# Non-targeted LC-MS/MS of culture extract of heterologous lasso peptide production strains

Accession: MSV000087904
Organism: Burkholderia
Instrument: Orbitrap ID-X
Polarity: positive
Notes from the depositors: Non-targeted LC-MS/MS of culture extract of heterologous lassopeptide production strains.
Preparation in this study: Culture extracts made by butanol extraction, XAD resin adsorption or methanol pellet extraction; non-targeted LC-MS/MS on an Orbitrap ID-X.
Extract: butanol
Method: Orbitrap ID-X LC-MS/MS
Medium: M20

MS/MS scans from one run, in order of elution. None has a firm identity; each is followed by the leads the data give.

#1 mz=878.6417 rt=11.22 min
117.0908 51 C6H13O2+
131.0702 85 C6H11O3+
133.0859 999 C6H13O3+
175.0968 83 C8H15O4+
177.1125 274 C8H17O4+
221.1389 90 C10H21O5+
283.1774 43
309.1922 47 C14H29O7+
679.4131 342 C30H63O16+
878.6438 196 precursor
Best ion formula, uncertain: C43H92NO16+.
Candidates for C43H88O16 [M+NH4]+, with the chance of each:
- CCCCCCCCCCCCCOCCOCCOCCOCCOCCOCCOCCOCCOCCOCCOCCOCCOCCOCCOCCO: 0.32
- something else: 0.68

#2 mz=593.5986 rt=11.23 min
309.3265 318 C20H41N2+
310.3104 999 C20H40NO+
327.3369 310 C20H43N2O+
593.5958 55 precursor
Likely CCCCCCCCCCCCCCCCCC(=O)NCCNC(=O)CCCCCCCCCCCCCCCCC or a close isomer (C38H76N2O2, [M+H]+). Class: Fatty Acyls.
Candidates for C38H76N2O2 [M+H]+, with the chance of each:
- CCCCCCCCCCCCCCCCCC(=O)NCCNC(=O)CCCCCCCCCCCCCCCCC: 0.75
- something else: 0.25

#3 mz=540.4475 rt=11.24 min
87.0440 43 C4H7O2+
89.0596 999
103.0389 22
133.0859 662
177.1123 118
195.1228 15
221.1387 32
239.1493 46 C10H23O6+
283.1758 40
327.2016 529 C14H31O8+
[M+NH4]+ of C28H58O8; a weak lead is CCCCCCCCCCCCCCOCCOCCOCCOCCOCCOCCOCCO or something close to it. Class: Organooxygen compounds.
Candidates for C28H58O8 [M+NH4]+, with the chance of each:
- CCCCCCCCCCCCCCOCCOCCOCCOCCOCCOCCOCCO: 0.61
- something else: 0.39

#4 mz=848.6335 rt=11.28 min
89.0595 999 C4H9O2+
131.0702 69 C6H11O3+
133.0859 960 C6H13O3+
175.0966 57 C8H15O4+
177.1123 244 C8H17O4+
221.1387 64 C10H21O5+
283.1764 38
309.1918 29
635.3857 333 C28H59O15+
848.6298 153 precursor
Best ion formula, uncertain: C42H90NO15+.
Candidates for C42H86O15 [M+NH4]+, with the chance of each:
- CCCCCCCCCCCCCCOCCOCCOCCOCCOCCOCCOCCOCCOCCOCCOCCOCCOCCOCCO: 0.46
- something else: 0.54

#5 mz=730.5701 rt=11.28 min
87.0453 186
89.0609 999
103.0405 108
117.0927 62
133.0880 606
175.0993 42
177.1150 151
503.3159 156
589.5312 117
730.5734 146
Best ion formula, uncertain: C37H80NO12+.

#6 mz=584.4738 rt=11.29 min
87.0440 73 C4H7O2+
89.0597 999 C4H9O2+
133.0859 552 C6H13O3+
177.1123 156 C8H17O4+
195.1228 47 C8H19O5+
221.1386 24
283.1755 33
327.2014 31
371.2278 325 C16H35O9+
455.3212 27
[M+NH4]+ of C30H62O9; a weak lead is CCCCCCCCCCCCCCOCCOCCOCCOCCOCCOCCOCCOCCO or something close to it. Class: Organooxygen compounds.
Candidates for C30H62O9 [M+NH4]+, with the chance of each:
- CCCCCCCCCCCCCCOCCOCCOCCOCCOCCOCCOCCOCCO: 0.59
- something else: 0.41

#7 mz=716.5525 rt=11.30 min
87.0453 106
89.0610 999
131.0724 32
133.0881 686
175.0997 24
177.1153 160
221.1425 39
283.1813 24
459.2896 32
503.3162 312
Best ion formula, uncertain: C36H78NO12+. This scan alone may not settle the call.

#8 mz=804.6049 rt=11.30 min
87.0439 141 C4H7O2+
89.0596 999 C4H9O2+
90.0630 110
131.0703 54 C6H11O3+
133.0859 824 C6H13O3+
134.0893 146
177.1122 191 C8H17O4+
221.1386 54 C10H21O5+
591.3588 146 C26H55O14+
592.3621 251
Best ion formula, uncertain: C40H86NO14+. Class: Organooxygen compounds.
Candidates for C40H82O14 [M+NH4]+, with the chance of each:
- CCCCCCCCCCCCCCOCCOCCOCCOCCOCCOCCOCCOCCOCCOCCOCCOCCOCCO: 0.42
- something else: 0.58

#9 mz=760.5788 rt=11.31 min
87.0439 134 C4H7O2+
89.0595 999 C4H9O2+
131.0701 50 C6H11O3+
133.0858 954 C6H13O3+
175.0964 41 C8H15O4+
177.1121 235 C8H17O4+
221.1385 63 C10H21O5+
283.1755 39
547.3316 401 C24H51O13+
760.5751 108 precursor
Ion C38H82NO13+, likely [M+NH4]+ of C38H78O13; structure open. Class: Organooxygen compounds.
Candidates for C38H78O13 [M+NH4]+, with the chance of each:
- CCCCCCCCCCCCCCOCCOCCOCCOCCOCCOCCOCCOCCOCCOCCOCCOCCO: 0.36
- CCCCCCCCCCCCC(C)OCCOCCOCCOCCOCCOCCOCCOCCOCCOCCOCCOCCO (in silico): 0.03
- something else: 0.61

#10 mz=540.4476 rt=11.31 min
87.0440 35
89.0596 999
131.0703 11
133.0859 691
177.1122 115
195.1227 17
221.1386 28
239.1491 45 C10H23O6+
283.1755 45 C12H27O7+
327.2013 562 C14H31O8+
[M+NH4]+ of C28H58O8; a weak lead is CCCCCCCCCCCCCCOCCOCCOCCOCCOCCOCCOCCO or something close to it. Class: Organooxygen compounds.
Candidates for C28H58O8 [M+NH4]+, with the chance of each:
- CCCCCCCCCCCCCCOCCOCCOCCOCCOCCOCCOCCO: 0.61
- something else: 0.39

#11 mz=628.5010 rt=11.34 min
87.0440 68 C4H7O2+
89.0597 999 C4H9O2+
133.0860 686 C6H13O3+
177.1123 146 C8H17O4+
221.1386 32
283.1759 28
327.2014 37
371.2281 41 C16H35O9+
415.2542 402 C18H39O10+
628.4987 26 precursor
[M+NH4]+ of C32H66O10; a weak lead is CCCCCCCCCCCCCCOCCOCCOCCOCCOCCOCCOCCOCCOCCO or something close to it. Class: Organooxygen compounds.
Candidates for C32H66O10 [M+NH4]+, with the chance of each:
- CCCCCCCCCCCCCCOCCOCCOCCOCCOCCOCCOCCOCCOCCO: 0.66
- something else: 0.34

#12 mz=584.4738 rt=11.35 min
87.0440 46 C4H7O2+
89.0597 999 C4H9O2+
133.0860 662 C6H13O3+
177.1123 157 C8H17O4+
221.1386 29
239.1493 20
283.1758 47 C12H27O7+
327.2016 49 C14H31O8+
371.2279 525 C16H35O9+
584.4726 21 precursor
[M+NH4]+ of C30H62O9; a weak lead is CCCCCCCCCCCCCCOCCOCCOCCOCCOCCOCCOCCOCCO or something close to it. Class: Organooxygen compounds.
Candidates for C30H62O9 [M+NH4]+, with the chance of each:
- CCCCCCCCCCCCCCOCCOCCOCCOCCOCCOCCOCCOCCO: 0.60
- something else: 0.40

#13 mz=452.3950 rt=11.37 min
87.0440 16
89.0596 999
133.0858 617
151.0964 60 C6H15O4+
177.1122 80
195.1227 64 C8H19O5+
239.1490 767 C10H23O6+
Likely CCCCCCCCCCCCCCOCCOCCOCCOCCOCCO or a close isomer (C24H50O6, [M+NH4]+). Class: Organooxygen compounds.
Candidates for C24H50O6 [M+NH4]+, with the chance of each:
- CCCCCCCCCCCCCCOCCOCCOCCOCCOCCO: 0.75
- something else: 0.25

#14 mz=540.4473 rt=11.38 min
87.0440 32
89.0597 999
130.0863 13
133.0860 700
177.1123 135
195.1226 16
221.1386 29
239.1493 55 C10H23O6+
283.1757 49 C12H27O7+
327.2015 678 C14H31O8+
[M+NH4]+ of C28H58O8; a weak lead is CCCCCCCCCCCCCCOCCOCCOCCOCCOCCOCCOCCO or something close to it. Class: Organooxygen compounds.
Candidates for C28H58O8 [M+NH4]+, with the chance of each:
- CCCCCCCCCCCCCCOCCOCCOCCOCCOCCOCCOCCO: 0.61
- something else: 0.39

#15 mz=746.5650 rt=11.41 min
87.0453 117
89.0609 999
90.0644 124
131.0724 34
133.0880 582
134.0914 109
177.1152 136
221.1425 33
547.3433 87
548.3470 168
Best ion formula, uncertain: C37H80NO13+.

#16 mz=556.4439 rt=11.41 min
87.0437 45 C4H7O2+
89.0593 999 C4H9O2+
90.0627 161
133.0855 572 C6H13O3+
134.0889 149
177.1119 110 C8H17O4+
178.1153 45
283.1750 28
371.2279 187 C16H35O9+
372.2313 256
Likely Octaethylene glycol monododecyl ether, CCCCCCCCCCCCOCCOCCOCCOCCOCCOCCOCCOCCO or a close isomer (C28H58O9, [M+NH4]+). Class: Organooxygen compounds.
Candidates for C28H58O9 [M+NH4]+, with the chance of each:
- Octaethylene glycol monododecyl ether, CCCCCCCCCCCCOCCOCCOCCOCCOCCOCCOCCOCCO: 0.73
- something else: 0.27

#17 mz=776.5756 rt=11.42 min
87.0439 144 C4H7O2+
89.0596 999 C4H9O2+
131.0702 65 C6H11O3+
133.0860 872 C6H13O3+
175.0967 55 C8H15O4+
177.1124 216 C8H17O4+
221.1387 53 C10H21O5+
591.3614 300 C26H55O14+
708.4857 47
776.5760 96 precursor
Best ion formula, uncertain: C38H82NO14+. Class: Organooxygen compounds.
Candidates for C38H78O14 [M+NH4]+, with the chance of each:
- CCCCCCCCCCCCOCCOCCOCCOCCOCCOCCOCCOCCOCCOCCOCCOCCOCCO: 0.42
- something else: 0.58

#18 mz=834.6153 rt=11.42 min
89.0596 999 C4H9O2+
131.0703 59 C6H11O3+
133.0860 854 C6H13O3+
175.0966 42 C8H15O4+
177.1124 216 C8H17O4+
221.1393 58 C10H21O5+
309.1912 31
353.2195 35
635.3872 284 C28H59O15+
834.6174 121 precursor
Ion C41H88NO15+, likely [M+NH4]+ of C41H84O15; structure open. Class: Organooxygen compounds. This scan alone may not settle the call.
Candidates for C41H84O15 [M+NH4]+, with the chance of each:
- CCCCCCCCCCCCCOCCOCCOCCOCCOCCOCCOCCOCCOCCOCCOCCOCCOCCOCCO: 0.35
- CC(C)CCCCCCCCCCOCCOCCOCCOCCOCCOCCOCCOCCOCCOCCOCCOCCOCCOCCO: 0.03
- something else: 0.62

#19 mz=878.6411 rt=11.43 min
117.0919 33
131.0714 75
133.0868 999 C6H13O3+
175.0979 56
177.1136 222
221.1406 66
441.2825 31
679.4186 291
810.5782 36
878.6507 189 precursor
Ion C43H92NO16+, likely [M+NH4]+ of C43H88O16; structure open. This scan alone may not settle the call.
Candidates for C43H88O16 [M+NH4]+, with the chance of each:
- CCCCCCCCCCCCCOCCOCCOCCOCCOCCOCCOCCOCCOCCOCCOCCOCCOCCOCCOCCO: 0.29
- something else: 0.71

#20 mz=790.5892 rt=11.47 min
87.0439 140 C4H7O2+
89.0596 999 C4H9O2+
131.0703 62 C6H11O3+
133.0859 869 C6H13O3+
175.0966 45 C8H15O4+
177.1123 219 C8H17O4+
221.1386 55 C10H21O5+
309.1910 36
591.3585 325 C26H55O14+
790.5867 104 precursor
Ion C39H84NO14+, likely [M+NH4]+ of C39H80O14; structure open. Class: Organooxygen compounds.
Candidates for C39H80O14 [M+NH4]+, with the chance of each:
- CCCCCCCCCCCCCOCCOCCOCCOCCOCCOCCOCCOCCOCCOCCOCCOCCOCCO: 0.30
- CCCCCCCCCCCC(C)OCCOCCOCCOCCOCCOCCOCCOCCOCCOCCOCCOCCOCCO (in silico): 0.04
- CC(C)CCCCCCCCCCOCCOCCOCCOCCOCCOCCOCCOCCOCCOCCOCCOCCOCCO: 0.04
- something else: 0.62

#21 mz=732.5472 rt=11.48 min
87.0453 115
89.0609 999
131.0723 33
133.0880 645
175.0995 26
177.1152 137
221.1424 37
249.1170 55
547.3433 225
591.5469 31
Best ion formula, uncertain: C36H78NO13+. This scan alone may not settle the call.

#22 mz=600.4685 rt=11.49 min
87.0441 64 C4H7O2+
89.0598 999 C4H9O2+
90.0631 152
133.0862 573 C6H13O3+
134.0896 141
177.1129 108 C8H17O4+
178.1161 41
221.1391 24
415.2569 145
416.2603 206
Likely Polidocanol, CCCCCCCCCCCCOCCOCCOCCOCCOCCOCCOCCOCCOCCO or a close isomer (C30H62O10, [M+NH4]+). Class: Organooxygen compounds.
Candidates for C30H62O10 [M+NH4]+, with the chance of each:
- Polidocanol, CCCCCCCCCCCCOCCOCCOCCOCCOCCOCCOCCOCCOCCO: 0.84
- something else: 0.16

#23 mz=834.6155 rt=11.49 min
89.0594 999 C4H9O2+
131.0700 59 C6H11O3+
133.0857 900 C6H13O3+
175.0963 48 C8H15O4+
177.1122 241 C8H17O4+
221.1387 70 C10H21O5+
265.1650 38
309.1914 35
635.3852 281 C28H59O15+
834.6160 119 precursor
Ion C41H88NO15+, likely [M+NH4]+ of C41H84O15; structure open. Class: Organooxygen compounds. This scan alone may not settle the call.
Candidates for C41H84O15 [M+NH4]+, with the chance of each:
- CCCCCCCCCCCCCOCCOCCOCCOCCOCCOCCOCCOCCOCCOCCOCCOCCOCCOCCO: 0.35
- CC(C)CCCCCCCCCCOCCOCCOCCOCCOCCOCCOCCOCCOCCOCCOCCOCCOCCOCCO: 0.03
- something else: 0.62

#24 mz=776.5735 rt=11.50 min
87.0439 131 C4H7O2+
89.0596 999 C4H9O2+
131.0703 56 C6H11O3+
133.0860 856 C6H13O3+
175.0969 52 C8H15O4+
177.1125 240 C8H17O4+
221.1390 73 C10H21O5+
309.1926 33
591.3616 268 C26H55O14+
776.5785 92 precursor
Best ion formula, uncertain: C38H82NO14+. Class: Organooxygen compounds.
Candidates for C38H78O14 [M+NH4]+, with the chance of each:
- CCCCCCCCCCCCOCCOCCOCCOCCOCCOCCOCCOCCOCCOCCOCCOCCOCCO: 0.42
- something else: 0.58

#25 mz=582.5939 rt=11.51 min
254.2478 20
281.2955 410 C18H37N2+
282.2792 999 C18H36NO+
299.3061 439 C18H39N2O+
310.3110 18
537.5350 237 C34H69N2O2+
[M+NH4]+ of C36H72N2O2; a weak lead is N-[2-(hexadecanoylamino)ethyl]octadecanamide, CCCCCCCCCCCCCCCCCC(=O)NCCNC(=O)CCCCCCCCCCCCCCC or something close to it.
Candidates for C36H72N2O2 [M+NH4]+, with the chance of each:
- N-[2-(hexadecanoylamino)ethyl]octadecanamide, CCCCCCCCCCCCCCCCCC(=O)NCCNC(=O)CCCCCCCCCCCCCCC: 0.65
- something else: 0.35

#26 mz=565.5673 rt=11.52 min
89.0593 27
109.1010 12
281.2959 307 C18H37N2+
282.2798 999 C18H36NO+
282.3166 19
299.3065 314 C18H39N2O+
309.3271 344 C20H41N2+
310.3112 958 C20H40NO+
327.3375 309 C20H43N2O+
565.5686 109 precursor
Likely N-[2-(hexadecanoylamino)ethyl]octadecanamide, CCCCCCCCCCCCCCCCCC(=O)NCCNC(=O)CCCCCCCCCCCCCCC or a close isomer (C36H72N2O2, [M+H]+). Class: Fatty Acyls.
Candidates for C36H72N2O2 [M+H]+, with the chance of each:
- N-[2-(hexadecanoylamino)ethyl]octadecanamide, CCCCCCCCCCCCCCCCCC(=O)NCCNC(=O)CCCCCCCCCCCCCCC: 0.73
- something else: 0.27

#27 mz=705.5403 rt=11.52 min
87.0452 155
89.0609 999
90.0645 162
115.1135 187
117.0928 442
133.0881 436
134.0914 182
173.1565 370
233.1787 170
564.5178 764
Unassigned.

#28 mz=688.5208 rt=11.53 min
87.0439 137 C4H7O2+
89.0596 999 C4H9O2+
90.0630 176
133.0860 557 C6H13O3+
134.0893 143
135.0907 58
177.1126 117 C8H17O4+
178.1162 43
504.3113 77
505.3140 162
Ion C34H74NO12+, likely [M+NH4]+ of C34H70O12; structure open. Class: Organooxygen compounds.
Candidates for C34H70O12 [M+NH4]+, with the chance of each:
- CCCCCCCCCCCCOCCOCCOCCOCCOCCOCCOCCOCCOCCOCCOCCO: 0.36
- CCCCCCCCCCC(C)OCCOCCOCCOCCOCCOCCOCCOCCOCCOCCOCCO (in silico): 0.04
- something else: 0.60

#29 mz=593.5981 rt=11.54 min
89.0596 40
239.1498 17
282.2820 21
309.3266 319 C20H41N2+
310.3105 999 C20H40NO+
310.3525 20
327.3369 300 C20H43N2O+
338.3426 13
357.2369 22
593.5938 59 precursor
Likely CCCCCCCCCCCCCCCCCC(=O)NCCNC(=O)CCCCCCCCCCCCCCCCC or a close isomer (C38H76N2O2, [M+H]+). Class: Fatty Acyls.
Candidates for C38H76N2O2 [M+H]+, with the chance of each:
- CCCCCCCCCCCCCCCCCC(=O)NCCNC(=O)CCCCCCCCCCCCCCCCC: 0.74
- something else: 0.26

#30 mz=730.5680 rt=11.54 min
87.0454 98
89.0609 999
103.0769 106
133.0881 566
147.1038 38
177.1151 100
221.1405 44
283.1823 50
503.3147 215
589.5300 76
Best ion formula, uncertain: C37H80NO12+.

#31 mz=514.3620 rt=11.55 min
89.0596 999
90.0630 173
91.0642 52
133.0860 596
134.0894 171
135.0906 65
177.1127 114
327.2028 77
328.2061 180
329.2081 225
Low-mass fragments fit 133.0860 C6H13O3+, 89.0596 C4H9O2+.

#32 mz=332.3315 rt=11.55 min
91.0541 999 C7H7+
152.1071 12
240.2687 272 C16H34N+
332.3311 348 precursor
[M]+ of C23H42N; a weak lead is Benzyl-dimethyl-tetradecylammonium, CCCCCCCCCCCCCC[N+](C)(C)Cc1ccccc1 or something close to it. Class: Benzene and substituted derivatives.
Candidates, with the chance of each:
- Benzyl-dimethyl-tetradecylammonium, CCCCCCCCCCCCCC[N+](C)(C)Cc1ccccc1 as [M]+: 0.60
- Piptamine(antibiotic), CCCCCCCCCCCCCCCN(C)Cc1ccccc1 as [M+H]+: 0.05
- N-benzylhexadecan-1-amine, CCCCCCCCCCCCCCCCNCc1ccccc1 as [M+H]+: 0.04
- something else: 0.31

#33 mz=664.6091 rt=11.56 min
89.0593 999
133.0854 610
177.1120 153
195.1228 71 C8H19O5+
239.1493 56 C10H23O6+
283.1755 956 C12H27O7+
440.2077 62
496.2704 150
552.3324 82
664.6043 77 precursor
Best ion formula, uncertain: C38H82NO7+.
Candidates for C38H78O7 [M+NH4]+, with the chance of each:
- CCCCCCCCCCCCCOCCOCCOCCOCCOCCOCCOCCCCCCCCCCCCC: 0.13
- CCCCCCCCCCCCCCCCCCCCCCCCCCOCCOCCOCCOCCOCCOCCO (in silico): 0.06
- something else: 0.81

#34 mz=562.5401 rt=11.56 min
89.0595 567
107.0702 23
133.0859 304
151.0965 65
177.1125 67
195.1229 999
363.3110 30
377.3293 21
Low-mass fragments fit 133.0859 C6H13O3+, 89.0595 C4H9O2+.
